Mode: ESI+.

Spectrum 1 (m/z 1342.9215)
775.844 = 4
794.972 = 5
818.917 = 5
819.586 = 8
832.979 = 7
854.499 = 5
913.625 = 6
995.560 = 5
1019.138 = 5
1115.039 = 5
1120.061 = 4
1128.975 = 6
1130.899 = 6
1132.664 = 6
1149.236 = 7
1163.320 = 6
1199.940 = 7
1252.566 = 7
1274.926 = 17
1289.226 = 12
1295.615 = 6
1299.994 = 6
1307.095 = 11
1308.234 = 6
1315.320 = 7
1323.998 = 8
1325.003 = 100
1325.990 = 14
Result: Best ion formula, uncertain: C84H130NO8P2+. This ion alone may not settle the call. RT = 1331 s

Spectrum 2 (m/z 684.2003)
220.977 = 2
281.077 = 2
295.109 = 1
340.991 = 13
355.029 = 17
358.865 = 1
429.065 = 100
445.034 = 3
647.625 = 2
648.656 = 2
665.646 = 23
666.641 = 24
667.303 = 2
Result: Reads as siloxane background ion. A better scan would help confirm this. RT = 1340 s

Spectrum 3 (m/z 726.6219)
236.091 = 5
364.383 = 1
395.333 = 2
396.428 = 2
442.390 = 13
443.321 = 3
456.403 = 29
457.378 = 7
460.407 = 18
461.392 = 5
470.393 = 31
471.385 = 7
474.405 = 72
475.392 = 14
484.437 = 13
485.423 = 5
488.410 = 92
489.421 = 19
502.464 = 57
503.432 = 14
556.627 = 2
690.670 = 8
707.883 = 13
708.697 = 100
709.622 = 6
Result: The ion is C43H84NO7+. A better scan would help confirm this. RT = 1331 s

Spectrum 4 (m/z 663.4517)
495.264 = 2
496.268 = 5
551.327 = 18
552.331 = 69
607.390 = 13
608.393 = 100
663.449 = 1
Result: C42H64O4P+; most likely C42H63O4P as [M+H]+. No structure assigned. RT = 1326 s

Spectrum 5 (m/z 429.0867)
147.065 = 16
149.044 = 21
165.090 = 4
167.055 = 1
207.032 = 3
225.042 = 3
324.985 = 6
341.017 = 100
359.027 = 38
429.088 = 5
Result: Reads as siloxane background ion. RT = 1327 s

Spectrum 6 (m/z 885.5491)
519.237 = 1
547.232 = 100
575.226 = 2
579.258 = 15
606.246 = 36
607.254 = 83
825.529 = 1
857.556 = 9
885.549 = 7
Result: Tentatively Pheophytin-b, C=Cc1c(C)c2cc3nc(c4c5[nH]c(cc6nc(cc1[nH]2)C(C=O)=C6CC)c(C)c5C(=O)C4C(=O)OC)C(CCC(=O)OCC=C(C)CCCC(C)CCCC(C)CCCC(C)C)C3C or a related isomer (C55H72N4O6, [M+H]+). Class: Tetrapyrroles and derivatives. RT = 1329 s.
Chance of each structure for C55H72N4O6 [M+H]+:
0.67 Pheophytin-b, C=Cc1c(C)c2cc3nc(c4c5[nH]c(cc6nc(cc1[nH]2)C(C=O)=C6CC)c(C)c5C(=O)C4C(=O)OC)C(CCC(=O)OCC=C(C)CCCC(C)CCCC(C)CCCC(C)C)C3C
0.33 something else
Peak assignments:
885.549 precursor
857.556 C54H73N4O5+ loss of CO
607.254 C35H35N4O6+
606.246 C35H34N4O6+•
579.258 C34H35N4O5+
547.232 C33H31N4O4+

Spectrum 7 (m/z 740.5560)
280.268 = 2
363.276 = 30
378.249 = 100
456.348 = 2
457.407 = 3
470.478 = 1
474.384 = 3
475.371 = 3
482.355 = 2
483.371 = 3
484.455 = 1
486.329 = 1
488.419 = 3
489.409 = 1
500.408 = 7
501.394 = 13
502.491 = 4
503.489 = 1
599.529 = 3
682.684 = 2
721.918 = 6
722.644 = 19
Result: The ion is C42H79NO7P+. A better scan would help confirm this. RT = 1328 s

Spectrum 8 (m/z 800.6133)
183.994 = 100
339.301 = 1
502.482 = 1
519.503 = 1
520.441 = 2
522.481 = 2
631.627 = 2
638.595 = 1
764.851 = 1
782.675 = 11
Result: Best ion formula, uncertain: C45H87NO8P+. RT = 1344 s

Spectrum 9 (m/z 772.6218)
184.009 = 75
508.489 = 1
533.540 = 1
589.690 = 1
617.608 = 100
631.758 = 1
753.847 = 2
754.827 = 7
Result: Best ion formula, uncertain: C44H87NO7P+. A better scan would help confirm this. RT = 1320 s

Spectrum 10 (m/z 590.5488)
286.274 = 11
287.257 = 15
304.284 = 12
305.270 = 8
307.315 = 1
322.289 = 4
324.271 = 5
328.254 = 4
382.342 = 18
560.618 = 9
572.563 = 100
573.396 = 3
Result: The ion is C38H72NO3+. A better scan would help confirm this. Much of the strong signal is not assigned to this ion. RT = 1338 s

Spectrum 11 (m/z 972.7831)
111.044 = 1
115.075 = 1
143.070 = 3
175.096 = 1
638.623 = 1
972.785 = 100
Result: Fragments with one fitting formula: 143.070 C7H11O3+, 115.075 C6H11O2+, 111.044 C6H7O2+. RT = 1333 s

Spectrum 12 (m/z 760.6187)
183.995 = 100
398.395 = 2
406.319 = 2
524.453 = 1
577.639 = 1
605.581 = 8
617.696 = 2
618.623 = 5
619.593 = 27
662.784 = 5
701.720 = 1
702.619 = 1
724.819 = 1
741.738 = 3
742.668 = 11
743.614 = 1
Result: Best ion formula, uncertain: C43H87NO7P+. RT = 1340 s

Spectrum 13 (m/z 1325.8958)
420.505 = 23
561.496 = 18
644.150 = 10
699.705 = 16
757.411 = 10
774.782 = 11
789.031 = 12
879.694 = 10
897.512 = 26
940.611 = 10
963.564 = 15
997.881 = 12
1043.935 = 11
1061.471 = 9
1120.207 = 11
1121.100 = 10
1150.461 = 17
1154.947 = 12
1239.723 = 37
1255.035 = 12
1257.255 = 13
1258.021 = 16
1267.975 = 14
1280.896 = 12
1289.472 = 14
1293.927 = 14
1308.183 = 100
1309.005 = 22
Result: Best ion formula, uncertain: C84H127O8P2+. This ion alone may not settle the call. RT = 1333 s

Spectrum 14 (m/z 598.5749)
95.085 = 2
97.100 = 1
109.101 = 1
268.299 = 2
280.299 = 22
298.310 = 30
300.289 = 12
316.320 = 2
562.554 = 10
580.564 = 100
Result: A weak lead: Cer 37:0;O3, C37H75NO4, [M+H]+. RT = 1318 s.
Peak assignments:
580.564 C37H74NO3+ loss of H2O
562.554 C37H72NO2+ loss of 2 H2O
300.289 C18H38NO2+
298.310 C19H40NO+
280.299 C19H38N+

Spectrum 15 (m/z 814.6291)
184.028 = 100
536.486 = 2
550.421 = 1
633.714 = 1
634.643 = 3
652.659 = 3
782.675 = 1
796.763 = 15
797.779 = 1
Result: Best ion formula, uncertain: C46H89NO8P+. RT = 1342 s.
Peak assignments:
184.028 C8H9O3P+•

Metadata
Source given for the study: soil microbial community
MS platform: LTQ Orbitrap Velos Pro
Treatment: dry soil, no rewetting
Time: 0 min after wet-up
Method: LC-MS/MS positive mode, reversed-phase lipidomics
Material: arid grassland soil
Project: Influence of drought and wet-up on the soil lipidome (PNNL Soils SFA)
